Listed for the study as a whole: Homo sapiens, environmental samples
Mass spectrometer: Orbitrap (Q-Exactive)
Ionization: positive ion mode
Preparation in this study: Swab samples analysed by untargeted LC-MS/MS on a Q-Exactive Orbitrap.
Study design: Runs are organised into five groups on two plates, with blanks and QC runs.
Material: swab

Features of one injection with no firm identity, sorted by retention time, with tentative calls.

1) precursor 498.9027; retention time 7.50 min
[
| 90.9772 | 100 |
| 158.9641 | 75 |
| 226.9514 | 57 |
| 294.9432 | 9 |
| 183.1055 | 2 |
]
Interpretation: Probably not a sample metabolite as such: salt cluster ion, C7H3O10F6Na6+. Confidence 0.96.

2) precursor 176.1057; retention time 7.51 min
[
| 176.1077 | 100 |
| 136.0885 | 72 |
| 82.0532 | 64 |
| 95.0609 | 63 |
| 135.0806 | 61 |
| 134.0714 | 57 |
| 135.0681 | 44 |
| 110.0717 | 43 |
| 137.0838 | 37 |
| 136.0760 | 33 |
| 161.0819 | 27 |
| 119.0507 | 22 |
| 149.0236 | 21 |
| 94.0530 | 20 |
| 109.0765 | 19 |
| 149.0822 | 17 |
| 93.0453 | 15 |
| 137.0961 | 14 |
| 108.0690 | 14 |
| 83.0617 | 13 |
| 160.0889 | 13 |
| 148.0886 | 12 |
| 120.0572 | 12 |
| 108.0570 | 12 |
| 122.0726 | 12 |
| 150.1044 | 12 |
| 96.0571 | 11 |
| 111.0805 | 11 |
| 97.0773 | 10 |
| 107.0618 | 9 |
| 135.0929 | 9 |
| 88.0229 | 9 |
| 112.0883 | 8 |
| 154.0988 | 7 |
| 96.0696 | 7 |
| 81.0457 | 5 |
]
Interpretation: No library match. No formula scored well. By mass alone: 136.0760 C8H10NO+, 134.0714 C7H8N3+, 109.0765 C6H9N2+. Often a marker: 136.0760 (tyrosine immonium); isomers are possible.

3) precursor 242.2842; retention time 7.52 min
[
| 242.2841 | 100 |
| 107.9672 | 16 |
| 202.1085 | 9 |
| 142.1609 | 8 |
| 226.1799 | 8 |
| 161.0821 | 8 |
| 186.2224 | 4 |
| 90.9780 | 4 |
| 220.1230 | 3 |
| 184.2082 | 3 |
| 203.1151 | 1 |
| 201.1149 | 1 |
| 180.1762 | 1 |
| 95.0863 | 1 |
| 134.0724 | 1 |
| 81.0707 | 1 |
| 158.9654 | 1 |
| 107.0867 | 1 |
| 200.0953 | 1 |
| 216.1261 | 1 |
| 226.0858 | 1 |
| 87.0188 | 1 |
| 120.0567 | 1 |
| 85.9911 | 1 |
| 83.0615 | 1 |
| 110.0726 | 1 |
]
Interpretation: Ion formula C16H36N+; adduct and structure open.

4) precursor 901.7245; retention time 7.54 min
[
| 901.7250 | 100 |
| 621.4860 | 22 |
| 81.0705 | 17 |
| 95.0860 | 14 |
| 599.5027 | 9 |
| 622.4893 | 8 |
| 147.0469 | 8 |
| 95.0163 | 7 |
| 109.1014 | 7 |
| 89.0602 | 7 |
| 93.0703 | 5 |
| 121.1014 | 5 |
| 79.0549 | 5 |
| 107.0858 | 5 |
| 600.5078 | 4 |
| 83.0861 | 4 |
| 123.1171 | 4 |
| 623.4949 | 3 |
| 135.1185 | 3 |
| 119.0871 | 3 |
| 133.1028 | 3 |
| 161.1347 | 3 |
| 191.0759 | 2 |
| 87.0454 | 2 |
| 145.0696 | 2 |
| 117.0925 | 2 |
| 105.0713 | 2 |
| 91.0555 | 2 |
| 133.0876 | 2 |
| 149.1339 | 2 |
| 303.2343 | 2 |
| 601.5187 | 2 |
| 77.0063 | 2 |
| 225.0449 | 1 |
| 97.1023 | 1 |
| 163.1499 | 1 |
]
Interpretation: Best ion formula, uncertain: C57H98NaO6+.
Assigned peaks: 79.0549 = C6H7+ | 81.0705 = C6H9+ | 83.0861 = C6H11+ | 93.0703 = C7H9+ | 95.0860 = C7H11+ | 97.1023 = C7H13+ | 107.0858 = C8H11+ | 109.1014 = C8H13+ | 121.1014 = C9H13+ | 123.1171 = C9H15+ | 901.7250 = C57H98NaO6+ (precursor)

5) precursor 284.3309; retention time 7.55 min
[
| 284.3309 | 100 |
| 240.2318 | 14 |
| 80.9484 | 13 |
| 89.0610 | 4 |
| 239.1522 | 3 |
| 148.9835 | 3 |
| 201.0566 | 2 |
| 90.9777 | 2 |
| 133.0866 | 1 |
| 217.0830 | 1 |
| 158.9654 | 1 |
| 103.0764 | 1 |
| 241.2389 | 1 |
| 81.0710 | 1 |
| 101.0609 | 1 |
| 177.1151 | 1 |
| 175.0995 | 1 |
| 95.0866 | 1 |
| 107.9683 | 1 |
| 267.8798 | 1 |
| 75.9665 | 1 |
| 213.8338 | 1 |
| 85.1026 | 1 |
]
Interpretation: Ion formula C19H42N+; adduct and structure open. A better scan would help confirm this.

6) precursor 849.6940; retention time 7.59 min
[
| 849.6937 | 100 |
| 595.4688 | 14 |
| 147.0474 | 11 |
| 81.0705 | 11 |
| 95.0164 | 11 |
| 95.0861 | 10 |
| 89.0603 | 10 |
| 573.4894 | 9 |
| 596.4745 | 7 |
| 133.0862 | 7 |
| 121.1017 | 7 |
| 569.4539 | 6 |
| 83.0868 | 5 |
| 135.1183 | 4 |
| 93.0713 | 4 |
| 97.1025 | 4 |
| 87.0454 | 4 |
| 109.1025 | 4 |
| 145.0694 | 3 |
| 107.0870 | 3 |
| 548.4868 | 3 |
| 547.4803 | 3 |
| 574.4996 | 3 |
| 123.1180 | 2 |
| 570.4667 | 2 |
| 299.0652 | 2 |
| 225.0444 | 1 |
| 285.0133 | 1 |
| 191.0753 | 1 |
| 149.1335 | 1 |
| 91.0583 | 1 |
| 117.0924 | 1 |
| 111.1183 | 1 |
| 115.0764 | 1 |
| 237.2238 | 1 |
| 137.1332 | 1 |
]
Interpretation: C53H94NaO6+; most likely C53H94O6 as [M+Na]+. No structure assigned.

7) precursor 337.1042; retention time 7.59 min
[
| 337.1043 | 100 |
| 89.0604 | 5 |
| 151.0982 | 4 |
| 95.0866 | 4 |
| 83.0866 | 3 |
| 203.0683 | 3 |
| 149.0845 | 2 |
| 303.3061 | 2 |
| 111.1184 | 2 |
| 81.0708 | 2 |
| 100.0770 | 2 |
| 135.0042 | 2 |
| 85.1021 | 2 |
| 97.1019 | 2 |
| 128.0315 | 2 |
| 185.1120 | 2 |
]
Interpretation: Best ion formula, uncertain: C18H18NaO5+. A better scan would help confirm this. Confidence 0.75.
Assigned peaks: 81.0708 = C6H9+ | 83.0866 = C6H11+ | 85.1021 = C6H13+ | 95.0866 = C7H11+ | 97.1019 = C7H13+ | 203.0683 = C10H12NaO3+ | 337.1043 = C18H18NaO5+ (precursor)

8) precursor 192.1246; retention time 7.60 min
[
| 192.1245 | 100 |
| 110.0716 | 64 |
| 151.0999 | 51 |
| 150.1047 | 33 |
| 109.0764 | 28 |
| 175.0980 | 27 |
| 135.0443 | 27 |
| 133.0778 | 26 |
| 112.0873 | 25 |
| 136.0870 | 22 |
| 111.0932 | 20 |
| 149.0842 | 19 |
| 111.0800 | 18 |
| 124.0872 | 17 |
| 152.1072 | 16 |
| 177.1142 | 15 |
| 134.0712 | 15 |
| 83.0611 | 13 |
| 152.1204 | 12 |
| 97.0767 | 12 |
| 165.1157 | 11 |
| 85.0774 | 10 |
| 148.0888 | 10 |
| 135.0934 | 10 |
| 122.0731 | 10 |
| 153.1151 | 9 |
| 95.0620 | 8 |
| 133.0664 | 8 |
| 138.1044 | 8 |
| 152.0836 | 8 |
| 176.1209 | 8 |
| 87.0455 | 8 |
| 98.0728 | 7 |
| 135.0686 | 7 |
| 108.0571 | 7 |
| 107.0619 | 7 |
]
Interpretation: Ion formula C9H14N5+; adduct and structure open.

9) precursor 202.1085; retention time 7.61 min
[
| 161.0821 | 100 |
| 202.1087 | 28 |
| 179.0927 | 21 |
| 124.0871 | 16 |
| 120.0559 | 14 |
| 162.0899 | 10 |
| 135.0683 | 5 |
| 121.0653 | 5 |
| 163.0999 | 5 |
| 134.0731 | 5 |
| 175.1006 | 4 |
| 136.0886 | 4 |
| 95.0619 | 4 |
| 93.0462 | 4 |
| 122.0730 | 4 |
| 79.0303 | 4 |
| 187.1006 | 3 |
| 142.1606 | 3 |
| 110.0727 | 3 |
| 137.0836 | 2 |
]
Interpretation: Best ion formula, uncertain: C10H12N5+. A better scan would help confirm this. Confidence 0.84.
Assigned peaks: 120.0559 = C6H6N3+ | 124.0871 = C6H10N3+ | 161.0821 = C8H9N4+ | 162.0899 = C8H10N4+• | 202.1087 = C10H12N5+ (precursor)

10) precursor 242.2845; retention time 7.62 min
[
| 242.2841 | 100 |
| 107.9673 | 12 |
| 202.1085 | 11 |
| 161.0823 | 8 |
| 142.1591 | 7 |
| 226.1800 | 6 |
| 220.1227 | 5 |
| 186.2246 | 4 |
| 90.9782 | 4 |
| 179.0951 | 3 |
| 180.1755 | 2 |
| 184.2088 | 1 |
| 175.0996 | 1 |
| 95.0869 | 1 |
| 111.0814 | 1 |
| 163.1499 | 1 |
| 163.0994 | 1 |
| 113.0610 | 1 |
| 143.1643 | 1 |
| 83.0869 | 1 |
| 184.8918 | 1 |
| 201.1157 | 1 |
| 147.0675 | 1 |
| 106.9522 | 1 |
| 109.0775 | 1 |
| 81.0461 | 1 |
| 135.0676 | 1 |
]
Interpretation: Best ion formula, uncertain: C16H36N+.

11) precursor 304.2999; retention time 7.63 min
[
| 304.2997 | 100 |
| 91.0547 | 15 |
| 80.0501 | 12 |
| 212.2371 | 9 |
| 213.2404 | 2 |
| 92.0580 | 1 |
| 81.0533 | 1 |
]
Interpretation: Tentatively Benzododecinium, CCCCCCCCCCCC[N+](C)(C)Cc1ccccc1 or a related isomer (C21H38N, [M]+). Confidence 0.68.
Chance of each structure for C21H38N [M]+: 68% Benzododecinium, CCCCCCCCCCCC[N+](C)(C)Cc1ccccc1 | 6% Cetylpyridinium, CCCCCCCCCCCCCCCC[n+]1ccccc1 | 26% other
Assigned peaks: 80.0501 = C5H6N+ | 91.0547 = C7H7+ | 212.2371 = C14H30N+ | 304.2997 = C21H38N+ (precursor)

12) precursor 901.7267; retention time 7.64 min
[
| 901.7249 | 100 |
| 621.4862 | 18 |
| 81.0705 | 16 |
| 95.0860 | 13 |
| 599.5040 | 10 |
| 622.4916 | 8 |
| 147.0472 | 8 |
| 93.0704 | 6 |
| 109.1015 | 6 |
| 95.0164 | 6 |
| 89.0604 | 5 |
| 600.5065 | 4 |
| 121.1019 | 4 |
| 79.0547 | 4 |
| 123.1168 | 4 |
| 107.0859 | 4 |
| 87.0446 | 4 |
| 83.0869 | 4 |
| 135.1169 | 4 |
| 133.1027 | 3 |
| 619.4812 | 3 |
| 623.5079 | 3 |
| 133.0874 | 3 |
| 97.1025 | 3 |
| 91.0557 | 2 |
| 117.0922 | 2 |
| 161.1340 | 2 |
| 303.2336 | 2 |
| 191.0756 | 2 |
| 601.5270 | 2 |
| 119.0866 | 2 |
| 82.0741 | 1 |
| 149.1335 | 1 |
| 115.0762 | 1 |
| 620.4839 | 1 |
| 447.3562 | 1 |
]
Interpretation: Best ion formula, uncertain: C57H98NaO6+.
Assigned peaks: 79.0547 = C6H7+ | 81.0705 = C6H9+ | 87.0446 = C4H7O2+ | 93.0704 = C7H9+ | 95.0860 = C7H11+ | 107.0859 = C8H11+ | 109.1015 = C8H13+ | 115.0762 = C6H11O2+ | 117.0922 = C6H13O2+ | 119.0866 = C9H11+ | 121.1019 = C9H13+ | 123.1168 = C9H15+ | 135.1169 = C10H15+ | 149.1335 = C11H17+ | 303.2336 = C20H31O2+ | 901.7249 = C57H98NaO6+ (precursor)

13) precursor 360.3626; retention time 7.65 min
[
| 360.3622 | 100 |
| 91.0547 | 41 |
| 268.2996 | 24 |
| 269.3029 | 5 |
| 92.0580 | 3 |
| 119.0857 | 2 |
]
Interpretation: [M]+ of C25H46N; probably Cetalkonium, CCCCCCCCCCCCCCCC[N+](C)(C)Cc1ccccc1 or a near isomer. Class: Benzene and substituted derivatives. Confidence 0.71.
Chance of each structure for C25H46N [M]+: 71% Cetalkonium, CCCCCCCCCCCCCCCC[N+](C)(C)Cc1ccccc1 | 29% other
Assigned peaks: 91.0547 = C7H7+ | 119.0857 = C9H11+ | 268.2996 = C18H38N+ | 360.3622 = C25H46N+ (precursor)

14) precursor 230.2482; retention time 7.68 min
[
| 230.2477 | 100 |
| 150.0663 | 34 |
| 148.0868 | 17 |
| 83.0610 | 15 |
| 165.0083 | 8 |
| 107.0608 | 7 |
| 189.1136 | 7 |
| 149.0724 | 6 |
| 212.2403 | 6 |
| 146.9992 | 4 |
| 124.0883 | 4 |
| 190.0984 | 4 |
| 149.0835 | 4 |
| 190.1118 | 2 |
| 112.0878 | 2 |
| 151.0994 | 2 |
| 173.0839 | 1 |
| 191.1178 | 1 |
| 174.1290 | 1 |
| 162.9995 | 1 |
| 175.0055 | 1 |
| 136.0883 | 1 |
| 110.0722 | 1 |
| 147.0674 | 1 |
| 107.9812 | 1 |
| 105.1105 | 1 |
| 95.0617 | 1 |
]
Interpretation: Best ion formula, uncertain: C14H32NO+. A better scan would help confirm this.

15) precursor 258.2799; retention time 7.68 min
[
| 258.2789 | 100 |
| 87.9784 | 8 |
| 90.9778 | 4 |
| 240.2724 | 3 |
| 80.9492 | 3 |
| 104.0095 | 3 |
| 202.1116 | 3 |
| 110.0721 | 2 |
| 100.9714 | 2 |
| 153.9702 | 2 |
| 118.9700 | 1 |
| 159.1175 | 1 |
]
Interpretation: Likely inorganic or metal-containing ion. A better scan would help confirm this. Confidence 0.72.

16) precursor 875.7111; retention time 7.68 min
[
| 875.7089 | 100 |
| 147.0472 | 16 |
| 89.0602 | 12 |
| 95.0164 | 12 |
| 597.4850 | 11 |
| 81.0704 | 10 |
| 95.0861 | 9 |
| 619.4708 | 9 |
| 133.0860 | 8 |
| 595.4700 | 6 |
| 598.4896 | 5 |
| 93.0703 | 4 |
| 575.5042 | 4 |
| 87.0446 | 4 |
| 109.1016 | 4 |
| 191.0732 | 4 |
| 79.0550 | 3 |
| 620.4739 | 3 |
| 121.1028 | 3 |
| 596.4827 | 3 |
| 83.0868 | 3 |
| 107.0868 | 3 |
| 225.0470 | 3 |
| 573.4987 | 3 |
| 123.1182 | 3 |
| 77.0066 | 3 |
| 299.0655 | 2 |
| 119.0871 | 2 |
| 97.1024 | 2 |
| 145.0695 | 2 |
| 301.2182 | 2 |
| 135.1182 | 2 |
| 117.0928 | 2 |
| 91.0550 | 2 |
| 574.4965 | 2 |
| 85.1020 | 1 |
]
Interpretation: Best ion formula, uncertain: C55H96NaO6+. Confidence 0.56.
Assigned peaks: 79.0550 = C6H7+ | 81.0704 = C6H9+ | 85.1020 = C6H13+ | 87.0446 = C4H7O2+ | 91.0550 = C7H7+ | 93.0703 = C7H9+ | 95.0861 = C7H11+ | 109.1016 = C8H13+ | 301.2182 = C20H29O2+ | 573.4987 = C39H66NaO+ | 596.4827 = C39H64O4+• | 597.4850 = C37H66NaO4+ | 619.4708 = C39H64NaO4+ | 875.7089 = C55H96NaO6+ (precursor)
